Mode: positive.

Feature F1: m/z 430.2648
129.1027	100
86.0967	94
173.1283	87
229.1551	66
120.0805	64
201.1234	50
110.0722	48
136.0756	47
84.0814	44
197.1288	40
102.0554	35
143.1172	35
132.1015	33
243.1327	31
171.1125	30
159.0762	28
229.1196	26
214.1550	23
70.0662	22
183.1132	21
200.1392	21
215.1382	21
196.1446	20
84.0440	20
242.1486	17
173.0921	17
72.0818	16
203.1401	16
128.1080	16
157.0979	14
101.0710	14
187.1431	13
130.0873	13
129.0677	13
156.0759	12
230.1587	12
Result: Fragments with one fitting formula: 173.1283 C8H17N2O2+, 173.0921 C7H13N2O3+, 171.1125 C8H15N2O2+, 159.0762 C6H11N2O3+, 136.0756 C8H10NO+, 132.1015 C6H14NO2+, 129.1027 C6H13N2O+, 120.0805 C8H10N+, 102.0554 C4H8NO2+, 101.0710 C4H9N2O+, 86.0967 C5H12N+, 84.0440 C4H6NO+. Eluted at 233 s.

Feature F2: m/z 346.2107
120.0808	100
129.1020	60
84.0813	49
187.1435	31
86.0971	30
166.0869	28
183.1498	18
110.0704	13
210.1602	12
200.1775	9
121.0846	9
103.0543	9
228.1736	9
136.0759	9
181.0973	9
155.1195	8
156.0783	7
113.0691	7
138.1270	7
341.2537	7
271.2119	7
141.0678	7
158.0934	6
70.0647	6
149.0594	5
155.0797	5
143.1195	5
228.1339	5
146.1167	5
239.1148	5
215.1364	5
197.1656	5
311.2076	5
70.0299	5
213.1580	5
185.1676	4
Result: Fragments with one fitting formula: 136.0759 C8H10NO+, 129.1020 C6H13N2O+, 120.0808 C8H10N+, 103.0543 C8H7+, 84.0813 C5H10N+, 70.0647 C4H8N+. Eluted at 234 s.

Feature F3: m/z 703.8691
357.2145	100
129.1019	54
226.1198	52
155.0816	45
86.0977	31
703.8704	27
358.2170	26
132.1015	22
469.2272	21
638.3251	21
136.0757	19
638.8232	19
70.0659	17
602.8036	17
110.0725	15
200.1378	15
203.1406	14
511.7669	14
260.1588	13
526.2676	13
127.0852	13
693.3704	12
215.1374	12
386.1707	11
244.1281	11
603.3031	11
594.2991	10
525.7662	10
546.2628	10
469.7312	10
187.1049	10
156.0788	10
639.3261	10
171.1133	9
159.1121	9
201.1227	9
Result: Fragments with one fitting formula: 171.1133 C8H15N2O2+, 155.0816 C7H11N2O2+, 136.0757 C8H10NO+, 132.1015 C6H14NO2+, 129.1019 C6H13N2O+. Eluted at 242 s.

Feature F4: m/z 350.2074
86.0972	100	C5H12N+
166.0866	97	C9H12NO2+
120.0810	64	C8H10N+
157.1339	37	C8H17N2O+
237.1247	33
129.1020	16	C6H13N2O+
167.0898	14
110.0714	13	C5H8N3+
185.1300	12
84.0811	10	C5H10N+
156.0747	7
121.0853	7
87.1005	7
70.0675	6
131.0505	5
136.0774	5
158.1383	4
Result: [M+H]+ of C18H27N3O4; a weak lead is Ile-Ala-Phe, CCC(C)C(N)C(=O)NC(C)C(=O)NC(Cc1ccccc1)C(=O)O or something close to it. Confidence 0.69. Eluted at 245 s.
Ranked candidates for C18H27N3O4 [M+H]+: Ile-Ala-Phe, CCC(C)C(N)C(=O)NC(C)C(=O)NC(Cc1ccccc1)C(=O)O (0.69); Leu-Ala-Phe, CC(C)CC(N)C(=O)NC(C)C(=O)NC(Cc1ccccc1)C(=O)O (0.06); something else (0.25)

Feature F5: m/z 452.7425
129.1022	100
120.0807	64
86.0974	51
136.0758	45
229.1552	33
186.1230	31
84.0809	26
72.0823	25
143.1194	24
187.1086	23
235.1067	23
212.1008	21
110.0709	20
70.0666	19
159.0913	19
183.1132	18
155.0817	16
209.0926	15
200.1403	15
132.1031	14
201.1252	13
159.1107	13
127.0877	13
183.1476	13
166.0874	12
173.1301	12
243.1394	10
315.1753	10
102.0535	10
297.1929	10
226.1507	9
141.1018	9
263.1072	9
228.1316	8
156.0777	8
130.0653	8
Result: Fragments with one fitting formula: 159.0913 C10H11N2+, 155.0817 C7H11N2O2+, 141.1018 C7H13N2O+, 136.0758 C8H10NO+, 130.0653 C9H8N+, 129.1022 C6H13N2O+, 120.0807 C8H10N+, 110.0709 C5H8N3+, 84.0809 C5H10N+. Eluted at 246 s.

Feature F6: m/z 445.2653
173.0934	100
201.0876	67	C8H13N2O4+
86.0970	65	C5H12N+
120.0802	55	C8H10N+
129.1026	53	C6H13N2O+
187.1434	44	C9H19N2O2+
102.0554	39	C4H8NO2+
132.1019	33	C6H14NO2+
215.1382	31	C10H19N2O3+
245.1861	30	C12H25N2O3+
110.0714	27	C5H8N3+
84.0809	22	C5H10N+
197.1279	18	C10H17N2O2+
70.0659	16	C4H8N+
143.1176	16	C7H15N2O+
136.0757	15	C8H10NO+
72.0808	14	C4H10N+
155.0815	14	C7H11N2O2+
173.1281	14	C8H17N2O2+
156.0759	13	C6H10N3O2+
201.1234	13	C9H17N2O3+
159.0899	13
187.1065	12
243.1319	12
233.1476	11
171.1128	11	C8H15N2O2+
130.0887	10
215.0994	10	C4H15N4O6+
185.0923	9	C8H13N2O3+
311.2005	9
169.0971	9	C8H13N2O2+
84.0462	9
200.1419	9
183.1494	9	C10H19N2O+
157.1336	8	C8H17N2O+
183.1164	8	C14H15+
Result: Likely formula C20H36N4O7 ([M+H]+, ion C20H37N4O7+). Confidence 0.89. Eluted at 246 s.

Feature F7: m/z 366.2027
120.0809	100	C8H10N+
207.1133	73	C11H15N2O2+
311.2006	32
173.1292	30	C8H17N2O2+
162.0915	22	C10H12NO+
86.0970	16	C5H12N+
144.0811	15	C10H10N+
239.1778	12
208.1157	11
312.2061	9
143.0859	8	C11H11+
329.2113	7
159.1167	7	C12H15+
293.1899	7
251.1810	7
157.1015	6	C12H13+
283.2050	6
121.0837	6
155.0858	6	C12H11+
135.1179	6
129.1018	6	C6H13N2O+
183.1166	6	C14H15+
147.1173	6	C11H15+
169.1004	5	C13H13+
145.1009	5	C11H13+
347.2202	5
133.1016	5	C10H13+
257.1904	5
265.1955	4
110.0697	4
279.1693	4	C15H23N2O3+ loss of C3H5NO2
171.1165	4	C13H15+
252.1851	4
253.1984	4
Result: Likely formula C18H27N3O5 ([M+H]+, ion C18H28N3O5+). Likely class: Polypeptides. Confidence 0.93. Eluted at 252 s.
Ranked candidates for C18H27N3O5 [M+H]+: Ser-Phe-Leu, CC(C)CC(NC(=O)C(Cc1ccccc1)NC(=O)C(N)CO)C(=O)O (0.07); Ser-Phe-Ile, CCC(C)C(NC(=O)C(Cc1ccccc1)NC(=O)C(N)CO)C(=O)O (0.03); something else (0.90)

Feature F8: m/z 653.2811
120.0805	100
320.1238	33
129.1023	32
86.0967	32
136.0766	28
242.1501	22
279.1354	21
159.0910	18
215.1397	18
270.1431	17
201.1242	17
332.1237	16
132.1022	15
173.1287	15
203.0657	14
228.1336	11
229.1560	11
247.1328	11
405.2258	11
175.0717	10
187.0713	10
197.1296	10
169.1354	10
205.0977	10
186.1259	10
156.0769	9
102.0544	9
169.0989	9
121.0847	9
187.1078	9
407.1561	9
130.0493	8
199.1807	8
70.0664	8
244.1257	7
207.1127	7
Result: Fragments with one fitting formula: 173.1287 C8H17N2O2+, 156.0769 C6H10N3O2+, 132.1022 C6H14NO2+, 130.0493 C5H8NO3+, 129.1023 C6H13N2O+, 120.0805 C8H10N+, 102.0544 C4H8NO2+, 86.0967 C5H12N+. Eluted at 252 s.

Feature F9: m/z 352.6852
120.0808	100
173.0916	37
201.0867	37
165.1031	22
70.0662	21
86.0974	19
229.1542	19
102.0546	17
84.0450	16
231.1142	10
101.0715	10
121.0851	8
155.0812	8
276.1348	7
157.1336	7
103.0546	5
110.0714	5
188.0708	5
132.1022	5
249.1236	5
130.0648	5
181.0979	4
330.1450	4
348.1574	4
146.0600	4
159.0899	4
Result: Fragments with one fitting formula: 120.0808 C8H10N+, 110.0714 C5H8N3+, 103.0546 C8H7+, 102.0546 C4H8NO2+. Eluted at 254 s.

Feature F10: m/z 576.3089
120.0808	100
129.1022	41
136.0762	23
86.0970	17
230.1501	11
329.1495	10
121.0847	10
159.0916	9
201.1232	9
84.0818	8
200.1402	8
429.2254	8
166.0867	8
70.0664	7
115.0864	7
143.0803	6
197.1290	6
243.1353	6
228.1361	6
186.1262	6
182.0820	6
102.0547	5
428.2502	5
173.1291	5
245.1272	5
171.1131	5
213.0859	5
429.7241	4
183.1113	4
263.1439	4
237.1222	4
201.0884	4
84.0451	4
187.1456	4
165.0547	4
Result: Fragments with one fitting formula: 166.0867 C9H12NO2+, 159.0916 C10H11N2+, 136.0762 C8H10NO+, 129.1022 C6H13N2O+, 120.0808 C8H10N+, 115.0864 C5H11N2O+, 102.0547 C4H8NO2+, 86.0970 C5H12N+. Eluted at 257 s.

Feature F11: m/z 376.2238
120.0808	100	C8H10N+
86.0967	74	C5H12N+
263.1411	45	C17H17N3+•
129.1023	26	C6H13N2O+
217.1381	25
159.0920	25	C10H11N2+
185.1656	25	C10H21N2O+
172.1168	25
229.1553	21	C11H21N2O3+
132.0834	20
187.0870	17	C11H11N2O+
110.0718	16	C5H8N3+
70.0663	15
166.0877	15
216.1141	14
169.1348	14
72.0812	13	C4H10N+
104.0529	12
217.1124	10
121.0831	10
84.0784	9
279.1674	9
219.1528	9
130.0626	8
132.1049	8
169.0733	8
183.1485	8	C10H19N2O+
215.1239	8
170.0636	7
136.0736	7
186.1242	7	C8H16N3O2+
173.1239	6
299.2124	6	C19H27N2O+ loss of CH3NO3
199.0845	6
143.1148	6
226.1145	5
Result: Likely formula C20H29N3O4 ([M+H]+, ion C20H30N3O4+). Confidence 0.89. Eluted at 259 s.

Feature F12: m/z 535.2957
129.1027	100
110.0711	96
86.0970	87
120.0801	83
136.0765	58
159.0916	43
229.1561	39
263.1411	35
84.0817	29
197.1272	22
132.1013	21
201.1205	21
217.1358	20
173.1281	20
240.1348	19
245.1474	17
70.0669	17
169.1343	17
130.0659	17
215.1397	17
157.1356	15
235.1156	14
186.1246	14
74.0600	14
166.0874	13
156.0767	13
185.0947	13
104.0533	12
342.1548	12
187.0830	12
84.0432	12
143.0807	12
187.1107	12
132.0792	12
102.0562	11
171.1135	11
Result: Fragments with one fitting formula: 173.1281 C8H17N2O2+, 159.0916 C10H11N2+, 156.0767 C6H10N3O2+, 129.1027 C6H13N2O+, 110.0711 C5H8N3+, 74.0600 C3H8NO+. Eluted at 261 s.

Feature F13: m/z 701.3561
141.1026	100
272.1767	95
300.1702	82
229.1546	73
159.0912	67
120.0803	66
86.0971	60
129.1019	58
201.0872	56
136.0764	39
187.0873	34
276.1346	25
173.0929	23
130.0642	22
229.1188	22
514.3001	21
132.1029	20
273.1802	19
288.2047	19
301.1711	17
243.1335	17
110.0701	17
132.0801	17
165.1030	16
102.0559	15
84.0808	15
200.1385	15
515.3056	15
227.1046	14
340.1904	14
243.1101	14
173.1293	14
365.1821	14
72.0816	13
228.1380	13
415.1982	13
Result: Candidate ion formulas, none certain: C42H48F3N2O4+ (83% of fragment height). Top candidate: [M+H]+ of C42H47F3N2O4. Under C42H48F3N2O4+: peaks explained: 365.1821 C23H23F2N2+, 340.1904 C21H26NO3+, 243.1335 C11H19N2O4+, 243.1101 C12H14F3N2+, 229.1546 C11H21N2O3+, 229.1188 C10H17N2O4+, 228.1380 C15H18NO+, 227.1046 C13H14F3+, 201.0872 C8H13N2O4+, 173.1293 C8H17N2O2+, 173.0929 C7H13N2O3+, 159.0912 C10H11N2+, 141.1026 C7H13N2O+, 132.0801 C9H10N+, 130.0642 C9H8N+, 129.1019 C6H13N2O+, 120.0803 C8H10N+, 86.0971 C5H12N+, 84.0808 C5H10N+, 72.0816 C4H10N+. Eluted at 261 s.

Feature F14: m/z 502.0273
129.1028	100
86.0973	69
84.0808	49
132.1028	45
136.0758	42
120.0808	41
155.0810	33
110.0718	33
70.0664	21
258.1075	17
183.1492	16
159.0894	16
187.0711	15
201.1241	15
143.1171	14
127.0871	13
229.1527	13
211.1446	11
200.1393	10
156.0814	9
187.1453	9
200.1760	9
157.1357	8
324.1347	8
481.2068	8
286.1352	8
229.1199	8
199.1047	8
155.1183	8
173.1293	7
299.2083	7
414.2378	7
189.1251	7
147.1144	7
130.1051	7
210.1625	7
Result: Fragments with one fitting formula: 155.1183 C8H15N2O+, 155.0810 C7H11N2O2+, 136.0758 C8H10NO+, 129.1028 C6H13N2O+, 127.0871 C6H11N2O+, 120.0808 C8H10N+, 84.0808 C5H10N+. Eluted at 263 s.

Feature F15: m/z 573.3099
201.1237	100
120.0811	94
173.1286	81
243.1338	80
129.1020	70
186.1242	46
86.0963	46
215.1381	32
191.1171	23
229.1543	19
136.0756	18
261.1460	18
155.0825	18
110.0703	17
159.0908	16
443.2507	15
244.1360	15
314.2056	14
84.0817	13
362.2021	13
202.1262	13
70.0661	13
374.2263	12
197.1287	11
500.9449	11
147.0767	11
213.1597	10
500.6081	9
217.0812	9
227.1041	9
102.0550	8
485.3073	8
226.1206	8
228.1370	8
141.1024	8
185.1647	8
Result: Fragments with one fitting formula: 173.1286 C8H17N2O2+, 147.0767 C5H11N2O3+, 141.1024 C7H13N2O+, 136.0756 C8H10NO+, 129.1020 C6H13N2O+, 120.0811 C8H10N+, 102.0550 C4H8NO2+, 86.0963 C5H12N+. Eluted at 264 s.

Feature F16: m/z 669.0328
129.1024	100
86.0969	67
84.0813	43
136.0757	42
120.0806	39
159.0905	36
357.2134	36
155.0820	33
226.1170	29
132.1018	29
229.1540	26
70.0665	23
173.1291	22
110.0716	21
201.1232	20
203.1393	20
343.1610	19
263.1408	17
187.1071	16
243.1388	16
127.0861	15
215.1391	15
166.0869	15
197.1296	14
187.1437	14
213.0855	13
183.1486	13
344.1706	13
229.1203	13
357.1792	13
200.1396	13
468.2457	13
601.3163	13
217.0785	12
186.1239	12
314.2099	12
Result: Fragments with one fitting formula: 136.0757 C8H10NO+, 132.1018 C6H14NO2+, 129.1024 C6H13N2O+, 127.0861 C6H11N2O+, 120.0806 C8H10N+, 110.0716 C5H8N3+, 86.0969 C5H12N+. Eluted at 265 s.

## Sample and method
Organism: Rattus norvegicus
MS platform: impact
Study design: Untargeted LC-MS/MS metabolomics of rat cecal contents arranged in a 96-deep-well plate, with blank wells interleaved between samples.
Material: cecal content
Method: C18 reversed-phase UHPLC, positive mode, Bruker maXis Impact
